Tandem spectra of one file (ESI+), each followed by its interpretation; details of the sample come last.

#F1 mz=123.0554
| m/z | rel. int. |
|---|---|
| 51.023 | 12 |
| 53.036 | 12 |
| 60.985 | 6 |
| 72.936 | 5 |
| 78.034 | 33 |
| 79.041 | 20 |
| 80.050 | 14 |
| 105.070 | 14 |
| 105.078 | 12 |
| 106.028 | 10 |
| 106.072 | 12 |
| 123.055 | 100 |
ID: [M+H]+ of C6H6N2O; best candidate, uncertain: Nicotinamide, NC(=O)c1cccnc1. Elutes at 11.7 min.

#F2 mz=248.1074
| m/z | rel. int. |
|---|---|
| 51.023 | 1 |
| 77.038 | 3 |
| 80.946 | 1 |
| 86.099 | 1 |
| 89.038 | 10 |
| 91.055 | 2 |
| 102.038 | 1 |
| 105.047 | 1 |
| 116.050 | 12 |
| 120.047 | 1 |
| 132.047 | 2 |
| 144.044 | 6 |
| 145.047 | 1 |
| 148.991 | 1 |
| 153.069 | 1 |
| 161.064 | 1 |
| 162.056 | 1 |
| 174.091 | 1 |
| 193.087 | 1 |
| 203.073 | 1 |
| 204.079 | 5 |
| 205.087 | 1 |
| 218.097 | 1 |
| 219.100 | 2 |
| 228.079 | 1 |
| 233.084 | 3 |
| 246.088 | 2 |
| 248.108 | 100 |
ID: Likely formula C17H13NO ([M+H]+, ion C17H14NO+). (p = 0.83). Elutes at 11.7 min.
Annotated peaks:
- 51.023 = C4H3+ (loss of C13H11NO)
- 77.038 = C6H5+ (loss of C11H9NO)
- 89.038 = C7H5+ (loss of C10H9NO)
- 116.050 = C8H6N+ (loss of C9H8O)
- 144.044 = C9H6NO+ (loss of C8H8)
- 203.073 = C15H9N+•
- 218.097 = C16H12N+ (loss of CH2O)
- 233.084 = C16H11NO+•
- 248.108 = precursor

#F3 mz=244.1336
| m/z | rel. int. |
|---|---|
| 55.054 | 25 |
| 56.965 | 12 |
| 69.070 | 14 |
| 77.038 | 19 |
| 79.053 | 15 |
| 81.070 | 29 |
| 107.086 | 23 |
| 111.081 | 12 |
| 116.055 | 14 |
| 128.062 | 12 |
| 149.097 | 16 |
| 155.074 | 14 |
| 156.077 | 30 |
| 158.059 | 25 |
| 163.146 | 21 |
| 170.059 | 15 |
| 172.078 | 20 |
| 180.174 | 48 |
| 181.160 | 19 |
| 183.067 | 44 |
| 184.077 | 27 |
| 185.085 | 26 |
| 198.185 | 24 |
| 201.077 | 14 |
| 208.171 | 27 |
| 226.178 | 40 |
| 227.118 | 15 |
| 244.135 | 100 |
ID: Small ions: 149.097 C10H13O+, 111.081 C7H11O+, 107.086 C8H11+, 81.070 C6H9+, 77.038 C6H5+, 69.070 C5H9+, 55.054 C4H7+. Elutes at 11.7 min.

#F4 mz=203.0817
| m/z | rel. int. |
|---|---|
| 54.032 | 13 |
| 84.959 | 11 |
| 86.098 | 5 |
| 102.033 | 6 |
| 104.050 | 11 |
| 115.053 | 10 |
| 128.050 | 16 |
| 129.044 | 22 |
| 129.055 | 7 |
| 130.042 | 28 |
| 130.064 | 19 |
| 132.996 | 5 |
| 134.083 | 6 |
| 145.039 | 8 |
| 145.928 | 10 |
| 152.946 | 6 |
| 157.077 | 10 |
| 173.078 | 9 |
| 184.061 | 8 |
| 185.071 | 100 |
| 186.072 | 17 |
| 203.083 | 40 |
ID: [M+H]+ of C11H10N2O2; best candidate, uncertain: Vasicinone, O=c1c2ccccc2nc2n1CCC2O. Class: Diazanaphthalenes. (p = 0.56). Elutes at 11.7 min.
Ranked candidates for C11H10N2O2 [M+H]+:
- Vasicinone, O=c1c2ccccc2nc2n1CCC2O, p=56%
- 5-(2-aminophenyl)-1H-pyrrole-2-carboxylic acid, Nc1ccccc1-c1ccc(C(=O)O)[nH]1, p=4%
- other, p=40%
Annotated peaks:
- 102.033 = C7H4N+ (loss of C4H7NO2)
- 104.050 = C7H6N+ (loss of C4H5NO2)
- 128.050 = C9H6N+ (loss of C2H5NO2)
- 129.044 = C8H5N2+ (loss of C3H6O2)
- 130.042 = C9H6O+•
- 145.039 = C8H5N2O+ (loss of C3H6O)
- 157.077 = C10H9N2+ (loss of CH2O2)
- 185.071 = C11H9N2O+ (loss of H2O)
- 203.083 = precursor

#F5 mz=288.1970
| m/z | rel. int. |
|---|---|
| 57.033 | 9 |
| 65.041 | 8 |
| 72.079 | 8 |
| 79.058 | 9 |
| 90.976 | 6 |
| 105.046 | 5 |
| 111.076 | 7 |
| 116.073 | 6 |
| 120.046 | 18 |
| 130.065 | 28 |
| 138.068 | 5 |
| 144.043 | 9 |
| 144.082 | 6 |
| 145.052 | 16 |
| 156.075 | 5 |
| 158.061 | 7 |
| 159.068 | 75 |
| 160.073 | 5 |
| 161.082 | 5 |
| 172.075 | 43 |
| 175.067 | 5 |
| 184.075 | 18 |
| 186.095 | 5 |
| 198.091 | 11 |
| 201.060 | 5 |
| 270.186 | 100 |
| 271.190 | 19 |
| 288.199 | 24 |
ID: Composition C18H26NO2+; not identified further. This scan alone may not settle the call. (p = 0.97). Elutes at 11.7 min.
Annotated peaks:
- 57.033 = C3H5O+
- 130.065 = C9H8N+ (loss of C9H18O2)
- 145.052 = C9H7NO+•
- 159.068 = C10H9NO+•
- 172.075 = C11H10NO+ (loss of C7H16O)
- 270.186 = C18H24NO+ (loss of H2O)
- 288.199 = precursor

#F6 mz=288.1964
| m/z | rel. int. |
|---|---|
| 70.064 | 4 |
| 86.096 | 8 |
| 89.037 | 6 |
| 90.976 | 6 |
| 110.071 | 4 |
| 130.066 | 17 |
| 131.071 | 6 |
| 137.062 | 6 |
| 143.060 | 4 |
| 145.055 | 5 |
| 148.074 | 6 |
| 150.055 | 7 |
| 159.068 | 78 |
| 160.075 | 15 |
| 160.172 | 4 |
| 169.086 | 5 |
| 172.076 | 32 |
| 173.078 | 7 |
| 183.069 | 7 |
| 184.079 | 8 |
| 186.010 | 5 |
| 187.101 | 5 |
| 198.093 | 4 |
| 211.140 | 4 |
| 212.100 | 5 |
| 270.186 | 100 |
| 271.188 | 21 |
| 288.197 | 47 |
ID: Composition C18H26NO2+; not identified further. This scan alone may not settle the call. (p = 0.98). Elutes at 11.7 min.
Annotated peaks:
- 86.096 = C5H12N+
- 130.066 = C9H8N+ (loss of C9H18O2)
- 150.055 = C8H8NO2+ (loss of C10H18)
- 159.068 = C10H9NO+•
- 172.076 = C11H10NO+ (loss of C7H16O)
- 270.186 = C18H24NO+ (loss of H2O)
- 288.197 = precursor

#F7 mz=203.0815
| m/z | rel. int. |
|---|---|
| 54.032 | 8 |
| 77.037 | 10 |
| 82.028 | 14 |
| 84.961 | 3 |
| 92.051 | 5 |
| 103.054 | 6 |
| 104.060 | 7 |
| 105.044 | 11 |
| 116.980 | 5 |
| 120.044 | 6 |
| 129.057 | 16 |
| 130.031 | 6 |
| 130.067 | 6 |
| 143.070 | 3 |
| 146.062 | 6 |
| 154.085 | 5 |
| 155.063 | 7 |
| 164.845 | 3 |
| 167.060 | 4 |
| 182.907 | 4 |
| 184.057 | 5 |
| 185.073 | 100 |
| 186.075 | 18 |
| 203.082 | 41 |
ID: Composition C11H11N2O2+; not identified further. This scan alone may not settle the call. Elutes at 11.7 min.

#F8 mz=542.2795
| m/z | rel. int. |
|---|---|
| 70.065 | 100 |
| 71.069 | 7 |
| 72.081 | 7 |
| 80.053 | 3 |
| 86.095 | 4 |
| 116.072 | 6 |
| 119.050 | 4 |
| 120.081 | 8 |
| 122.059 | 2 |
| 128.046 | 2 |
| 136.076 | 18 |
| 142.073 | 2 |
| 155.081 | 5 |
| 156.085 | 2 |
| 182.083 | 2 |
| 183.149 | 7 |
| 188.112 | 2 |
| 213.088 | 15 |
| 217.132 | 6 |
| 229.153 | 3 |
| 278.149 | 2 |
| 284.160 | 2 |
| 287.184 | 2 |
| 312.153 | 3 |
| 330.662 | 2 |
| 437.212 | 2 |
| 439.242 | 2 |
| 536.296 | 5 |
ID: Small ions: 136.076 C8H10NO+, 120.081 C8H10N+, 72.081 C4H10N+, 70.065 C4H8N+. Elutes at 11.7 min.

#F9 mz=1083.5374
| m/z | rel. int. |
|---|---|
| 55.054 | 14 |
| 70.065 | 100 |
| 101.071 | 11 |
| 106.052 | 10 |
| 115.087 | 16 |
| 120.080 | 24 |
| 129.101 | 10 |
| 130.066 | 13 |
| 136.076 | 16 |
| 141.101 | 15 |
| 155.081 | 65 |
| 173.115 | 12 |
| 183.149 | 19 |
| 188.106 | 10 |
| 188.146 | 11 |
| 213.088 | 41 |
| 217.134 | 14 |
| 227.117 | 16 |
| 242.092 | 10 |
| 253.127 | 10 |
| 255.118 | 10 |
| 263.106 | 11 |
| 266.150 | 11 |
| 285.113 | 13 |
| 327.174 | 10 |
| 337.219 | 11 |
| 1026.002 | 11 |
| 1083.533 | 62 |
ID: Small ions: 136.076 C8H10NO+, 115.087 C5H11N2O+, 101.071 C4H9N2O+, 70.065 C4H8N+, 55.054 C4H7+. Elutes at 11.7 min.

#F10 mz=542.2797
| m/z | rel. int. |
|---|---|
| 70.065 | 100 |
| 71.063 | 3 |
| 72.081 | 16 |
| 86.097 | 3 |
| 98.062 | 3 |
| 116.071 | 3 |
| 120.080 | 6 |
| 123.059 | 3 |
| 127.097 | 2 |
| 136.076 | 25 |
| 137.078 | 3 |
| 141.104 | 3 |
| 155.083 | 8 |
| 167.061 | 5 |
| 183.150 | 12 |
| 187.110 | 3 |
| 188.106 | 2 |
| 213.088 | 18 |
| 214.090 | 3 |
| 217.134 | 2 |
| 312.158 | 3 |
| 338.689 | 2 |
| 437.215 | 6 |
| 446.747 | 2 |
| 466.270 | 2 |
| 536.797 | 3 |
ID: Small ions: 136.076 C8H10NO+, 120.080 C8H10N+, 72.081 C4H10N+, 70.065 C4H8N+. Elutes at 11.7 min.

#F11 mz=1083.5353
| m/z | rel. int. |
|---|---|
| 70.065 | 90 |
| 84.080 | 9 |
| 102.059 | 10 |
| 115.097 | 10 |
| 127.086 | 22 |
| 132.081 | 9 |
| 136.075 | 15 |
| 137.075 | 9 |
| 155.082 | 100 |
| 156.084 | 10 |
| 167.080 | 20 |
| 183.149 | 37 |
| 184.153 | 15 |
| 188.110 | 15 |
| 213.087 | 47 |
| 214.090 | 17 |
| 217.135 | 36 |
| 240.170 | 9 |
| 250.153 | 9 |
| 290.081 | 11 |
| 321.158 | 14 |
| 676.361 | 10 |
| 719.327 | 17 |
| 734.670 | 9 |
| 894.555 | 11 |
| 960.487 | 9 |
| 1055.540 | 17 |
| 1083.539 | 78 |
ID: Mass differences fit CO to 1055.540. Small ions: 155.082 C7H11N2O2+, 132.081 C9H10N+, 70.065 C4H8N+. Elutes at 11.7 min.

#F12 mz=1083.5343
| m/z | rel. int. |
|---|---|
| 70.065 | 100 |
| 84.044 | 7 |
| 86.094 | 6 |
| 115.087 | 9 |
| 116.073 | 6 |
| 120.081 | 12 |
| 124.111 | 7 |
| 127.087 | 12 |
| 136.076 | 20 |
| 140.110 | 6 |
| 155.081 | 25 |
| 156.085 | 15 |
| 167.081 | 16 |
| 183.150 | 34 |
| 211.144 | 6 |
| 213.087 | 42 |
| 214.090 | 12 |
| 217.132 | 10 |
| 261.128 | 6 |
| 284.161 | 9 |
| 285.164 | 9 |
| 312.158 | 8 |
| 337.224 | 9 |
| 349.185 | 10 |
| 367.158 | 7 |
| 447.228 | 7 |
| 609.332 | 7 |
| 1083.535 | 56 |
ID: Small ions: 136.076 C8H10NO+, 127.087 C6H11N2O+, 120.081 C8H10N+, 115.087 C5H11N2O+, 70.065 C4H8N+. Elutes at 11.7 min.

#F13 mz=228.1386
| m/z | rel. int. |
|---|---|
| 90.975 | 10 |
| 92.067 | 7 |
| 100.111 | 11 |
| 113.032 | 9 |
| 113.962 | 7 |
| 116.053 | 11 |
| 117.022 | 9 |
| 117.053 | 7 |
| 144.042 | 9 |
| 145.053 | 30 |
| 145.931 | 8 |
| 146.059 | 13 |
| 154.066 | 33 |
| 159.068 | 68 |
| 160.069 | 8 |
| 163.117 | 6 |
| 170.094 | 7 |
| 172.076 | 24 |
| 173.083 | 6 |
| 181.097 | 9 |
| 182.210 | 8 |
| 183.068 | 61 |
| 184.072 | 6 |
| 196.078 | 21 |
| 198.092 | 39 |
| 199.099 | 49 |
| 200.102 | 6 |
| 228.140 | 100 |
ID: Likely formula C15H17NO ([M+H]+, ion C15H18NO+). (p = 0.84). Elutes at 11.8 min.
Ranked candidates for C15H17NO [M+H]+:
- CCC(C)C=Cc1cc(=O)c2ccccc2[nH]1 (in silico), p=10%
- other, p=90%
Annotated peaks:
- 145.053 = C9H7NO+•
- 154.066 = C11H8N+ (loss of C4H10O)
- 159.068 = C10H9NO+•
- 172.076 = C11H10NO+ (loss of C4H8)
- 198.092 = C13H12NO+ (loss of C2H6)
- 199.099 = C13H13NO+•
- 228.140 = precursor

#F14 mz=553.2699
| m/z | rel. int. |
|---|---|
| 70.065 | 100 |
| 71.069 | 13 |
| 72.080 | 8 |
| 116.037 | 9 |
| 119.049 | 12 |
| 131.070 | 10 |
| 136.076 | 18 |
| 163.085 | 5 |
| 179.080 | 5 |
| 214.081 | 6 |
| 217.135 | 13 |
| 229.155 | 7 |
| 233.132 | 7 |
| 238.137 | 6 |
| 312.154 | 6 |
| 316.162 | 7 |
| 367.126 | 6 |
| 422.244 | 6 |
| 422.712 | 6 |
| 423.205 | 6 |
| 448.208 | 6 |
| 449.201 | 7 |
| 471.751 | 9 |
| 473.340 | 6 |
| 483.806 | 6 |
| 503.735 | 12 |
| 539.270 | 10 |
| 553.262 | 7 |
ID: Small ions: 136.076 C8H10NO+, 70.065 C4H8N+. Elutes at 11.8 min.

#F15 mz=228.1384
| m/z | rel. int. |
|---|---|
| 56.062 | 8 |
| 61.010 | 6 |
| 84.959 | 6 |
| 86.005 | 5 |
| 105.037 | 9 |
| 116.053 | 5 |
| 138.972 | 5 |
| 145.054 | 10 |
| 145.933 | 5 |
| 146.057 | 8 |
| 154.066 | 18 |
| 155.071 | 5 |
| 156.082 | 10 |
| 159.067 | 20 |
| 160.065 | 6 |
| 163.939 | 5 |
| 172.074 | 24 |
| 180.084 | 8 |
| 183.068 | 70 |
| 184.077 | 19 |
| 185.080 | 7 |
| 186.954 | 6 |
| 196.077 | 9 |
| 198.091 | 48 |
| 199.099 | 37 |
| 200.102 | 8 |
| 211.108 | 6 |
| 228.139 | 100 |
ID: Tentative composition C15H18NO+. This scan alone may not settle the call. Elutes at 11.8 min.

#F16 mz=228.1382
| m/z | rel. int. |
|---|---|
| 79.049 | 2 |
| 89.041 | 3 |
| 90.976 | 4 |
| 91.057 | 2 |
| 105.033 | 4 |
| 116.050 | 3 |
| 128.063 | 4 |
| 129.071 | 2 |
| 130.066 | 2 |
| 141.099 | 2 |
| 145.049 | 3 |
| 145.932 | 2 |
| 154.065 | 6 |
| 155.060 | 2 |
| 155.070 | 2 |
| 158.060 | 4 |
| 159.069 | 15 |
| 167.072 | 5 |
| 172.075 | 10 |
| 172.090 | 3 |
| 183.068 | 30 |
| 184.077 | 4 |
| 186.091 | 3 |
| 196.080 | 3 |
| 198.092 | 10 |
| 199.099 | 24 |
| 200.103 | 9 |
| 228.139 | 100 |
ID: Likely formula C15H17NO ([M+H]+, ion C15H18NO+). Elutes at 11.8 min.

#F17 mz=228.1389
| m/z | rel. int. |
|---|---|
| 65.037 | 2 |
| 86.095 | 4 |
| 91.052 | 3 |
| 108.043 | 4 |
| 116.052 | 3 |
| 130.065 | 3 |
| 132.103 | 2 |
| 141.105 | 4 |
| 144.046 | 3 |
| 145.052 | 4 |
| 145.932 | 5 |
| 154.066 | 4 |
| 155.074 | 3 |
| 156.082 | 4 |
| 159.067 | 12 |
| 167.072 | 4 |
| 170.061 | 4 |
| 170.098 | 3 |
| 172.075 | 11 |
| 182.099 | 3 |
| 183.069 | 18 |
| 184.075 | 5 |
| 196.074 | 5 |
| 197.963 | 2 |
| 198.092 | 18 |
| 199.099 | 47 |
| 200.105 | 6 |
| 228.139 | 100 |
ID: Tentative composition C15H18NO+. This scan alone may not settle the call. (p = 0.84). Elutes at 11.8 min.
Annotated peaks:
- 130.065 = C9H8N+ (loss of C6H10O)
- 154.066 = C11H8N+ (loss of C4H10O)
- 159.067 = C10H9NO+•
- 170.061 = C11H8NO+ (loss of C4H10)
- 172.075 = C11H10NO+ (loss of C4H8)
- 198.092 = C13H12NO+ (loss of C2H6)
- 199.099 = C13H13NO+•
- 228.139 = precursor

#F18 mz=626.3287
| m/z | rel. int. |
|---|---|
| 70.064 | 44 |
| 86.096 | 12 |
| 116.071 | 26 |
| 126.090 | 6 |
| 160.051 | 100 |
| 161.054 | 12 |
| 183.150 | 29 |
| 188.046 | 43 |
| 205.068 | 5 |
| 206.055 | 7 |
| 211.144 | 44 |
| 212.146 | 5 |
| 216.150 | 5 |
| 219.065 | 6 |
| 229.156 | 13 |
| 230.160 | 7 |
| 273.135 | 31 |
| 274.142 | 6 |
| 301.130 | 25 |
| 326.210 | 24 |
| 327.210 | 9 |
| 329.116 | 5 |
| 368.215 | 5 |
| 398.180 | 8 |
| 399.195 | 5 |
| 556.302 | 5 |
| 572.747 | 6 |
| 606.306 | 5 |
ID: Likely formula C31H43N7O7 ([M+H]+, ion C31H44N7O7+). This scan alone may not settle the call. (p = 0.75). Elutes at 11.8 min.
Annotated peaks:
- 70.064 = C4H8N+
- 86.096 = C5H12N+
- 116.071 = C5H10NO2+
- 160.051 = C8H6N3O+
- 188.046 = C9H6N3O2+
- 211.144 = C11H19N2O2+
- 216.150 = C13H18N3+
- 219.065 = C12H11O4+
- 229.156 = C11H21N2O3+
- 273.135 = C14H17N4O2+
- 274.142 = C12H16N7O+
- 301.130 = C15H17N4O3+
- 326.210 = C17H24N7+
- 327.210 = C25H27+
- 368.215 = C13H30N5O7+

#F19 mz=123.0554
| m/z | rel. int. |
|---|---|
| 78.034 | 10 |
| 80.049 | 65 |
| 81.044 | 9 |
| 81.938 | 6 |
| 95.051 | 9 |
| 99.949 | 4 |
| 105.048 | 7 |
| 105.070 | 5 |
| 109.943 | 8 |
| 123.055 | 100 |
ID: [M+H]+ of C6H6N2O; best candidate, uncertain: Nicotinamide, NC(=O)c1cccnc1. (p = 0.61). Elutes at 11.8 min.
Ranked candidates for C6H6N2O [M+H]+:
- Nicotinamide, NC(=O)c1cccnc1, p=61%
- 5,6-dihydro-1H-pyrrolo[3,4-b]pyrrol-4-one, O=C1NCc2[nH]ccc21, p=5%
- Isonicotinamide, NC(=O)c1ccncc1, p=3%
- other, p=31%
Annotated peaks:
- 78.034 = C5H4N+ (loss of CH3NO)
- 80.049 = C5H6N+ (loss of HNCO)
- 81.044 = C4H5N2+ (loss of C2H2O)
- 123.055 = precursor

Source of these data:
Species: Pseudomonas aeruginosa
Acquired on: timsTOF Pro
Sample: medium: LB medium; strain: isolate CH2690; material: bacterial cell pellet; method: reversed-phase C18 LC-MS, ESI positive, timsTOF Pro; time: grown to OD600 about 2; extract: methanol
Project: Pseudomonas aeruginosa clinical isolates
Keywords: Pseudomonas aeruginosa
Accession: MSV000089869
